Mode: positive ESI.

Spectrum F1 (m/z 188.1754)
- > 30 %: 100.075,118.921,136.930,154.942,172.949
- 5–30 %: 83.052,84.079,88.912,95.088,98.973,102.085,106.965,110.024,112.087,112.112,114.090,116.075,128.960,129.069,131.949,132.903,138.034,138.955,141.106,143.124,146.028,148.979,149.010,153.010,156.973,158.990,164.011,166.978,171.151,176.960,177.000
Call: Tentative composition C9H22N3O+. This spectrum alone may not be enough to confirm it. Some main peaks are unassigned, so the spectrum may be mixed. Retention time: 0.3 min.

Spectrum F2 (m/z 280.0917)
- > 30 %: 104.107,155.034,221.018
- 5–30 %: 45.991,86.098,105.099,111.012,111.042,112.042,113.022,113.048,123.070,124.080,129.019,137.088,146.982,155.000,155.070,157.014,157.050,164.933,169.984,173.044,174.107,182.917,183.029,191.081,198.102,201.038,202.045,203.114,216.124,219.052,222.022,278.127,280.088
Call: Tentatively Glycero-3-phosphocholine, C[N+](C)(C)CCOP(=O)([O-])OCC(O)CO (C8H20NO6P, [M+Na]+). Estimated probability 0.58. Retention time: 0.3 min.
Peak assignments: 104.107: C5H14NO+ | 111.042: C4H8NaO2+ | 113.022: C5H5O3+ | 146.982: C2H5NaO4P+ | 191.081: C6H17NaO3P+ | 221.018: C5H11NaO6P+
Possible structures for C8H20NO6P [M+Na]+ (probability): Glycero-3-phosphocholine, C[N+](C)(C)CCOP(=O)([O-])OCC(O)CO, p=0.58 | beta-glycerylphosphocholine, C[N+](C)(C)CCOP(=O)([O-])OC(CO)CO, p=0.08 | not listed, p=0.34

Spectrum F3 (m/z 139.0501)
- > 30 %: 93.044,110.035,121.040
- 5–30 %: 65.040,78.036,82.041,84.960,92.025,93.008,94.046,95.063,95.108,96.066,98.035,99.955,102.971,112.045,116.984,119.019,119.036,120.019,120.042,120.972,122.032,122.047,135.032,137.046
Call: Likely Urocanic acid, O=C(O)C=Cc1cnc[nH]1 (C6H6N2O2, [M+H]+). Retention time: 0.4 min.

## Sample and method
Sample origin: Mus musculus
Acquired on: impact
Genotype: ApoE knockout
Material: feces
Dataset: ApoE-Knockout Mice Hypoxia Antibiotics
